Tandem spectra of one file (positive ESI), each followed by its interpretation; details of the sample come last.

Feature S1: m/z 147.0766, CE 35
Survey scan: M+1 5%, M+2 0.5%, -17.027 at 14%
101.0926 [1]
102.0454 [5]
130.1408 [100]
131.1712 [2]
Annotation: Best ion formula, uncertain: C5H11N2O3+. This scan alone may not settle the call. Some main peaks are unassigned, so the spectrum may be mixed. It comes off at 6.0 min.

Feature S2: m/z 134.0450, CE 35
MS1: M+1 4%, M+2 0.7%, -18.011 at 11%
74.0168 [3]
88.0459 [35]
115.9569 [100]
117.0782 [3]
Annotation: Best ion formula, uncertain: C4H8NO4+. This scan alone may not settle the call. Some main peaks are unassigned, so the spectrum may be mixed. It comes off at 5.8 min.

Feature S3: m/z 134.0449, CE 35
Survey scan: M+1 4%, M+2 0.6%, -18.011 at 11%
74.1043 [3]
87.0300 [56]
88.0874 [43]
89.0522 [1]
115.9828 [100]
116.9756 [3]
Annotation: Best ion formula, uncertain: C4H8NO4+. This scan alone may not settle the call. Some main peaks are unassigned, so the spectrum may be mixed. It comes off at 5.8 min.

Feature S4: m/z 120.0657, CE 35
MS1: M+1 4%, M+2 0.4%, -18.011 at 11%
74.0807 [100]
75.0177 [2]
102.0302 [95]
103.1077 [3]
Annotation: Best ion formula, uncertain: C4H10NO3+. This scan alone may not settle the call. Some main peaks are unassigned, so the spectrum may be mixed. It comes off at 6.0 min.

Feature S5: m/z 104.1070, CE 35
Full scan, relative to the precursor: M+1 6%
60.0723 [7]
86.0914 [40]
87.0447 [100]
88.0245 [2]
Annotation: Composition C5H14NO+; not identified further. This scan alone may not settle the call. Some main peaks are unassigned, so the spectrum may be mixed. It comes off at 6.1 min.

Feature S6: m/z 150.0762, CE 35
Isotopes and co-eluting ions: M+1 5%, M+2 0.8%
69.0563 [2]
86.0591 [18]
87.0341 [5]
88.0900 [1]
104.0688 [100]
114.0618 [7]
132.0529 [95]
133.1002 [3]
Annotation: Best ion formula, uncertain: C5H12NO4+. It comes off at 5.8 min.

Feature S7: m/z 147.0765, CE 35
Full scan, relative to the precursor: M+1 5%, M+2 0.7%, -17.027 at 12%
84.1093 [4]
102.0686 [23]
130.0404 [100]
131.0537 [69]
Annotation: Best ion formula, uncertain: C5H11N2O3+. This scan alone may not settle the call. Some main peaks are unassigned, so the spectrum may be mixed. It comes off at 6.0 min.

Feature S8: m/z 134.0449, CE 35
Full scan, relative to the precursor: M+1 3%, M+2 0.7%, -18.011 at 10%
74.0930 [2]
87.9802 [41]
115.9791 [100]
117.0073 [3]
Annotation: Best ion formula, uncertain: C4H8NO4+. This scan alone may not settle the call. Some main peaks are unassigned, so the spectrum may be mixed. It comes off at 5.9 min.

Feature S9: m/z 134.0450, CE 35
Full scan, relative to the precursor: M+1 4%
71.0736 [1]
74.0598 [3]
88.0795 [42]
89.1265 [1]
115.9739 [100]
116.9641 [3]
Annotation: Best ion formula, uncertain: C4H8NO4+. This scan alone may not settle the call. Some main peaks are unassigned, so the spectrum may be mixed. It comes off at 5.9 min.

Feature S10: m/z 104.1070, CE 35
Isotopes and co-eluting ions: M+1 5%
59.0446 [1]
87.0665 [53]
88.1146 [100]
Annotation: Composition C5H14NO+; not identified further. This scan alone may not settle the call. Some main peaks are unassigned, so the spectrum may be mixed. It comes off at 6.0 min.

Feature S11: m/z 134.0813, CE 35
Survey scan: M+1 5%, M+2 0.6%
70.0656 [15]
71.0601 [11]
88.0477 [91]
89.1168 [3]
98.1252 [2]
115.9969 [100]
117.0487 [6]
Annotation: Best ion formula, uncertain: C5H12NO3+. Some main peaks are unassigned, so the spectrum may be mixed. It comes off at 6.1 min.

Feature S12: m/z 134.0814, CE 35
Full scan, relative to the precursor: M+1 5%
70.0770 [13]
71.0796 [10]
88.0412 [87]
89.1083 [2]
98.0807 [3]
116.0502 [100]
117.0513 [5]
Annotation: Best ion formula, uncertain: C5H12NO3+. This scan alone may not settle the call. Some main peaks are unassigned, so the spectrum may be mixed. It comes off at 6.0 min.

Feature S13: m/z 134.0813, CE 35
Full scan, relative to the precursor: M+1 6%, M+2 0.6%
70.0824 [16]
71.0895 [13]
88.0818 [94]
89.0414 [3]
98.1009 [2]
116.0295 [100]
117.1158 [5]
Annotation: Best ion formula, uncertain: C5H12NO3+. This scan alone may not settle the call. Some main peaks are unassigned, so the spectrum may be mixed. It comes off at 6.0 min.

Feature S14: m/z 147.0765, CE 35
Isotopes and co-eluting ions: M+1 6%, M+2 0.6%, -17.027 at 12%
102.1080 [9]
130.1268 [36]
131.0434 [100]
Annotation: Best ion formula, uncertain: C5H11N2O3+. This scan alone may not settle the call. Some main peaks are unassigned, so the spectrum may be mixed. It comes off at 5.9 min.

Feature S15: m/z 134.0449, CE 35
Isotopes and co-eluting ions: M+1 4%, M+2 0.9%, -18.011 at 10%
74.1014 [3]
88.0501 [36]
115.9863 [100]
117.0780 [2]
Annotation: Best ion formula, uncertain: C4H8NO4+. This scan alone may not settle the call. Some main peaks are unassigned, so the spectrum may be mixed. It comes off at 5.9 min.

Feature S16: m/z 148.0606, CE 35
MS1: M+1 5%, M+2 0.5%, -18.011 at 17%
84.0310 [3]
101.1288 [2]
102.0869 [11]
130.0509 [100] (C5H8NO3+ (H2O lost))
131.1067 [5]
Annotation: Best ion formula, uncertain: C5H10NO4+. (p = 0.68). It comes off at 6.0 min.
Candidates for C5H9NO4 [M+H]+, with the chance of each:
- glutamic acid, NC(CCC(=O)O)C(=O)O: 26%
- something else: 74%

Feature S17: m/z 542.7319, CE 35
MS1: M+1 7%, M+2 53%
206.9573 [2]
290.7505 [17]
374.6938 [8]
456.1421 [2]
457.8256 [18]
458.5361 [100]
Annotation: Reads as inorganic or metal-containing ion. (p = 0.65). It comes off at 5.6 min.

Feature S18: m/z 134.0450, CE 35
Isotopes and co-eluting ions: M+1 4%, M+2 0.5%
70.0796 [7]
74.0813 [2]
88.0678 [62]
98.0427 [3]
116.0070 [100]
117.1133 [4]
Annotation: Best ion formula, uncertain: C4H8NO4+. This scan alone may not settle the call. Some main peaks are unassigned, so the spectrum may be mixed. It comes off at 6.0 min.

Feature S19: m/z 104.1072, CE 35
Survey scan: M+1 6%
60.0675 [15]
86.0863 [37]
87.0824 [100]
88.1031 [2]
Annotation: Best ion formula, uncertain: C5H14NO+. This scan alone may not settle the call. It comes off at 5.9 min.

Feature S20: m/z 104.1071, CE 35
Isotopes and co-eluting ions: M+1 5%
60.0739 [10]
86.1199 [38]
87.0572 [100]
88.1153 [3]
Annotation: Best ion formula, uncertain: C5H14NO+. This scan alone may not settle the call. Some main peaks are unassigned, so the spectrum may be mixed. It comes off at 6.0 min.

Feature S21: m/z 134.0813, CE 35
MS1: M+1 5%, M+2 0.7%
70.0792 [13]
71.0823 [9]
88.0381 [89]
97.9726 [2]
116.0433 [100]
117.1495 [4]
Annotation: Best ion formula, uncertain: C5H12NO3+. This scan alone may not settle the call. Some main peaks are unassigned, so the spectrum may be mixed. It comes off at 6.1 min.

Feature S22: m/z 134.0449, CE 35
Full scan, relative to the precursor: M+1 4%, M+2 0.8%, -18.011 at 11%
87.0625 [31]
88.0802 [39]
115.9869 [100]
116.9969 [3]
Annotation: Best ion formula, uncertain: C4H8NO4+. This scan alone may not settle the call. Some main peaks are unassigned, so the spectrum may be mixed. It comes off at 5.8 min.

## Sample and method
Listed for the study as a whole: Jatropha curcas, blank sample
Instrument: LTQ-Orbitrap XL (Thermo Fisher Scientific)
Run details: organism: Jatropha curcas; isolate: KDRI2022_SE15_JC0001; tissue: fruit
Dataset: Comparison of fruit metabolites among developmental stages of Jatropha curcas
